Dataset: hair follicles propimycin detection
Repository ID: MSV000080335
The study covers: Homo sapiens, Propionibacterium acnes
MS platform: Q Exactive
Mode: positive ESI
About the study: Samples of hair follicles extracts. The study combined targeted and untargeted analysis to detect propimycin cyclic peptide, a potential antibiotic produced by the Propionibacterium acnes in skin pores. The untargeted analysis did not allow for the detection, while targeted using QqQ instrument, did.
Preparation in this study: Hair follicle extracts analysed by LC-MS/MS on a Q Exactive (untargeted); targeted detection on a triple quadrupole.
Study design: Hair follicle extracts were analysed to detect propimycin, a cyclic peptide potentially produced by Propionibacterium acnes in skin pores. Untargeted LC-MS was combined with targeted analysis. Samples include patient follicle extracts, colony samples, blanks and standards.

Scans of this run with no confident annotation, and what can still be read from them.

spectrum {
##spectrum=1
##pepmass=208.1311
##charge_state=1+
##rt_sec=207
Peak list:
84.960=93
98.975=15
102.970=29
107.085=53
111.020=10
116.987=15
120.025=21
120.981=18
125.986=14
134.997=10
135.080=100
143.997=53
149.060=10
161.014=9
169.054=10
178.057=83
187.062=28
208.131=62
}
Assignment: The ion is C10H19NNaO2+. Another ion of the same compound would help confirm this. Much of the strong signal is not assigned to this ion.

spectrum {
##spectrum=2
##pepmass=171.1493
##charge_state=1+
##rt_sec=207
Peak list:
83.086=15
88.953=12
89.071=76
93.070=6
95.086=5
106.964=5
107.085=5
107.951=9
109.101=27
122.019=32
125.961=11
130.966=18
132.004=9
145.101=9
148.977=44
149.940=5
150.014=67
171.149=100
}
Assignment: Ion formula probably C9H19N2O+. This spectrum alone may not be enough to confirm it.

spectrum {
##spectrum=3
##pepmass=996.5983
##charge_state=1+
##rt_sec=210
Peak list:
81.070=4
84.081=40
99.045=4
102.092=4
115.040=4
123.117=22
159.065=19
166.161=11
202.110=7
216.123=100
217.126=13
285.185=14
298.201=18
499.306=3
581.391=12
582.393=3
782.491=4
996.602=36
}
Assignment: Small ions: 84.081 C5H10N+. Possible markers: 84.081 (lysine or pipecolate immonium).

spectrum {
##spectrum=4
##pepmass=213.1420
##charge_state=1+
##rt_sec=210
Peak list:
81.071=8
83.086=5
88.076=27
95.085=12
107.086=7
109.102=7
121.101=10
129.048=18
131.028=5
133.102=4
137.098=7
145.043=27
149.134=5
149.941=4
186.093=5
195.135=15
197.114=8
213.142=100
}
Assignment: Small ions: 95.085 C7H11+, 83.086 C6H11+, 81.071 C6H9+.

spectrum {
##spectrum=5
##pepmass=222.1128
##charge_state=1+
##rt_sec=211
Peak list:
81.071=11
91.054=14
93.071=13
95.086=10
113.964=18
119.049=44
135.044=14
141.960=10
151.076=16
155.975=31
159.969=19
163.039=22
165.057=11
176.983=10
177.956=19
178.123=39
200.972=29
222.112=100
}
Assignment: The ion is C12H16NO3+.

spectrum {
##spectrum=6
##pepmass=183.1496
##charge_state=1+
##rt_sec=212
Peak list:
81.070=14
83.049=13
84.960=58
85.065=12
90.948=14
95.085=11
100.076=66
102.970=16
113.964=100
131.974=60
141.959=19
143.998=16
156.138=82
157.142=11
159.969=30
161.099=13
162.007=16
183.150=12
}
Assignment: Ion formula probably C10H19N2O+. This spectrum alone may not be enough to confirm it. Much of the strong signal is not assigned to this ion.

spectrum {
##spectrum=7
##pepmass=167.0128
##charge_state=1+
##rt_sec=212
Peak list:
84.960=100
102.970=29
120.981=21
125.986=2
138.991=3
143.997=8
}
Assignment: Reads as inorganic or metal-containing ion. (p = 0.80)

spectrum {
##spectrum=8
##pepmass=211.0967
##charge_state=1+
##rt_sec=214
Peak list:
86.096=4
95.049=2
95.086=3
105.033=59 <C7H5O+ benzoyl>
106.037=5
107.085=4
135.080=5 <C9H11O+ (loss of C2H4O3)>
149.060=100 <C9H9O2+ (*CCOC(=O)c1ccccc1)>
150.063=12
}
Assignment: Likely 2-(2-Hydroxyethoxy)ethyl benzoate, O=C(OCCOCCO)c1ccccc1 (C11H14O4, [M+H]+). Class: Benzene and substituted derivatives. (p = 0.75).
Possible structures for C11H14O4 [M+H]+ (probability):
2-(2-Hydroxyethoxy)ethyl benzoate, O=C(OCCOCCO)c1ccccc1, p=75%
other, p=25%

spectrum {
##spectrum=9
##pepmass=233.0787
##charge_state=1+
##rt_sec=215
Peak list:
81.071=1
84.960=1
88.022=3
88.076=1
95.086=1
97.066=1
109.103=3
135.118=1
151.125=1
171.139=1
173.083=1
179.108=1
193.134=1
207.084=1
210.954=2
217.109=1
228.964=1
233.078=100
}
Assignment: Ion formula probably C11H14NaO4+. A better scan would help confirm this.

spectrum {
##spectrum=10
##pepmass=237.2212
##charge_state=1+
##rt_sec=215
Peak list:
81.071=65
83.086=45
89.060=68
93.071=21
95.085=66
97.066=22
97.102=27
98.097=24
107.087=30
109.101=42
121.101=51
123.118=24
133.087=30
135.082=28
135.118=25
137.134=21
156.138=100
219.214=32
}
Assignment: The ion is C16H29O+. A better scan would help confirm this.

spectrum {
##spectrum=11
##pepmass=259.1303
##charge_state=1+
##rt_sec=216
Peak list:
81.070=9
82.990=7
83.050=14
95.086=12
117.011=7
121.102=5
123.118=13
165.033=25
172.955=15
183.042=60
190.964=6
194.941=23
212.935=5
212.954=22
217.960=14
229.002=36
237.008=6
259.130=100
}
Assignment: Small ions: 95.086 C7H11+, 83.050 C5H7O+, 81.070 C6H9+.

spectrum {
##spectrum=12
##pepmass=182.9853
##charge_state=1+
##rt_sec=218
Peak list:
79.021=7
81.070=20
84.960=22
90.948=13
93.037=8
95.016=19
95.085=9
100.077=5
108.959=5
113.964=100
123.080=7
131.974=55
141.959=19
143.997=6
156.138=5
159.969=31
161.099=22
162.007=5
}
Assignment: Reads as inorganic or metal-containing ion. (p = 0.80)

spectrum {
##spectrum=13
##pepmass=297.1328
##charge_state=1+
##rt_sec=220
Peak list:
81.070=3
83.049=6 <C5H7O+>
85.028=6 <C4H5O2+>
95.085=4
99.044=3
105.071=2
107.085=24 <C8H11+ (loss of C7H10O6)>
111.044=8 <C6H7O2+ (loss of C9H14O4)>
119.086=5 <C9H11+ (loss of C6H10O6)>
129.055=12 <C6H9O3+ (loss of C9H12O3)>
133.065=83 <C9H9O+ (loss of C6H12O5)>
134.068=9
135.080=100 <C9H11O+ (loss of C6H10O5)>
147.065=11 <C6H11O4+ (loss of C9H10O2)>
204.933=3
232.928=9
250.939=10
281.137=3
}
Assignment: Ion formula probably C15H21O6+. (p = 0.66)

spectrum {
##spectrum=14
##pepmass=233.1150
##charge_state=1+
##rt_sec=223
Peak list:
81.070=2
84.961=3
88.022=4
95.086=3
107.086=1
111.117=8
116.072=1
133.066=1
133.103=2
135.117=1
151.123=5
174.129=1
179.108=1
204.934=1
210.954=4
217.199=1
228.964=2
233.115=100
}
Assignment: Small ions: 151.123 C9H15N2+, 135.117 C10H15+, 111.117 C8H15+, 107.086 C8H11+, 95.086 C7H11+, 81.070 C6H9+.

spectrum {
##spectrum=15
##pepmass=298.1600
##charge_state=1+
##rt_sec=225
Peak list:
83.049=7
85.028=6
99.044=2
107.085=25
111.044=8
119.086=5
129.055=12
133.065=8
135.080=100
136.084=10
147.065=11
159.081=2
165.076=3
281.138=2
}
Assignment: Small ions: 119.086 C9H11+, 111.044 C6H7O2+, 107.085 C8H11+, 85.028 C4H5O2+, 83.049 C5H7O+.

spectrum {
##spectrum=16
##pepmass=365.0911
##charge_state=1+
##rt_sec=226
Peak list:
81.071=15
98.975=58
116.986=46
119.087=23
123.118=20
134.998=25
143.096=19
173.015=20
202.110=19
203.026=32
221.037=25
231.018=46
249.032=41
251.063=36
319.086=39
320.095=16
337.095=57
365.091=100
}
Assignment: Neutral losses: CO to 337.095, CH2O2 to 319.086. Tentative formulas, best first: C15H17N4O5S+, score 0.59. Top candidate: [M+H]+ of C15H16N4O5S. If C15H17N4O5S+: fragments: 337.095 C14H17N4O4S+, 319.086 C14H15N4O3S+, 249.032 C11H9N2O3S+, 231.018 C6H7N4O4S+, 221.037 C10H9N2O2S+, 98.975 H3O4S+, 81.071 C6H9+.

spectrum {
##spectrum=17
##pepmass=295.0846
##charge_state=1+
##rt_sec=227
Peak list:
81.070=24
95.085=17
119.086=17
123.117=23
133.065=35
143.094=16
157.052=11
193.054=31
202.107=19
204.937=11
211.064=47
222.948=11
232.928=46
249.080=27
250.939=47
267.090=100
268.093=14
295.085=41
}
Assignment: Neutral losses: CO to 267.090, CH2O2 to 249.080. Small ions: 119.086 C9H11+, 95.085 C7H11+, 81.070 C6H9+.

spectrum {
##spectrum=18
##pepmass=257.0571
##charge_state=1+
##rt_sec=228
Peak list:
81.070=26 <C6H9+ (loss of C7H5KO3)>
83.086=14 <C6H11+ (loss of C7H3KO3)>
91.055=17 <C7H7+ (loss of C6H7KO3)>
95.086=23 <C7H11+ (loss of C6H3KO3)>
109.102=14
111.081=21 <C7H11O+ (loss of C6H3KO2)>
113.060=26 <C6H9O2+ (loss of C7H5KO)>
117.070=10 <C9H9+ (loss of C4H5KO3)>
119.087=15
121.102=11
123.118=17
131.049=24 <C9H7O+ (loss of C4H7KO2)>
131.085=57 <C10H11+ (loss of C3H3KO3)>
144.057=33 <C10H8O+•>
159.081=100 <C11H11O+ (loss of C2H3KO2)>
160.086=17
223.136=17
240.199=14
}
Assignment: Ion formula probably C13H14KO3+. (p = 0.69)

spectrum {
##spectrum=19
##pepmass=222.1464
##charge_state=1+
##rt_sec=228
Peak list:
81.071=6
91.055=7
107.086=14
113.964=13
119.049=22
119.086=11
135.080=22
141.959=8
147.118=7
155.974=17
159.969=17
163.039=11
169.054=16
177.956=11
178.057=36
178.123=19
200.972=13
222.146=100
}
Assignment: The ion is C11H21NNaO2+. Another ion of the same compound would help confirm this.

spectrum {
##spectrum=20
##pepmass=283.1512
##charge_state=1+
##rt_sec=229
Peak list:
75.044=20 <C3H7O2+>
81.070=16 <C6H9+>
83.049=12 <C5H7O+>
83.086=11 <C6H11+>
85.028=10 <C4H5O2+ (loss of C9H19NaO3)>
87.045=8 <C4H7O2+ (loss of C9H17NaO3)>
95.085=13 <C7H11+ (loss of C6H13NaO5)>
97.101=10 <C7H13+ (loss of C6H11NaO5)>
107.085=58 <C8H11+ (loss of C5H13NaO5)>
108.089=43
109.102=8
119.085=13 <C9H11+ (loss of C4H13NaO5)>
135.080=100 <C9H11O+ (loss of C4H13NaO4)>
135.116=11 <C10H15+ (loss of C3H9NaO5)>
136.084=99
241.177=18
242.180=10
283.151=38 <precursor>
}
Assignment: Ion formula probably C13H24NaO5+. This spectrum alone may not be enough to confirm it. (p = 0.63)

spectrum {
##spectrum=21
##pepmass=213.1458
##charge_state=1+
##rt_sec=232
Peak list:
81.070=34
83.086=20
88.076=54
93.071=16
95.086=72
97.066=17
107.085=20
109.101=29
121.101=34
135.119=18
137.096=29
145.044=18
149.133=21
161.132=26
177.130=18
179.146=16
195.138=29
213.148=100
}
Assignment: No confident match or formula.

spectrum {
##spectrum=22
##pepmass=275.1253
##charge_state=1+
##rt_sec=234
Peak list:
81.071=4 <C6H9+ (loss of C8H11NaO4)>
95.086=4 <C7H11+ (loss of C7H9NaO4)>
97.066=2 <C6H9O+ (loss of C8H11NaO3)>
111.118=4 <C8H15+ (loss of C6H5NaO4)>
123.118=4
129.019=2
131.087=6
133.051=6
141.071=2
144.058=2
157.050=42 <C7H9O4+ (loss of C7H11Na)>
159.080=21 <C11H11O+ (loss of C3H9NaO3)>
160.086=6
203.093=2
210.954=2
235.172=4
257.057=7
275.125=100 <precursor>
}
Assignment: C14H20NaO4+; most likely C14H20O4 as [M+Na]+. No structure assigned. Another ion of the same compound would help confirm this. (p = 0.85)

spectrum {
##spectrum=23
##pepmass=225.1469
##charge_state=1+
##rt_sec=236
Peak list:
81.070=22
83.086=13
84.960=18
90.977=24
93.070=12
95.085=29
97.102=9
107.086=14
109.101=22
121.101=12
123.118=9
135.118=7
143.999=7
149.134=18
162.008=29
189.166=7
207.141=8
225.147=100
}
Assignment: Small ions: 109.101 C8H13+, 107.086 C8H11+, 95.085 C7H11+, 93.070 C7H9+, 83.086 C6H11+, 81.070 C6H9+.

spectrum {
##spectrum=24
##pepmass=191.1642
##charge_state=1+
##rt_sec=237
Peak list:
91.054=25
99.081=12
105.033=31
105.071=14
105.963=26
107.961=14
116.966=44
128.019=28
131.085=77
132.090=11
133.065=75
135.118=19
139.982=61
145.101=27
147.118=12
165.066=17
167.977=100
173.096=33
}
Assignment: Ion formula probably C10H23O3+. This spectrum alone may not be enough to confirm it. Much of the strong signal is not assigned to this ion.

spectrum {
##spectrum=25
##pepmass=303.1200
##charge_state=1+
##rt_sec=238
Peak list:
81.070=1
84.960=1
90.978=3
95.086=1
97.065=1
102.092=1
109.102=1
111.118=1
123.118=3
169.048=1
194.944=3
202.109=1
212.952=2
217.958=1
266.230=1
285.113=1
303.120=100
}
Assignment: Ion formula probably C15H20NaO5+. A better scan would help confirm this.
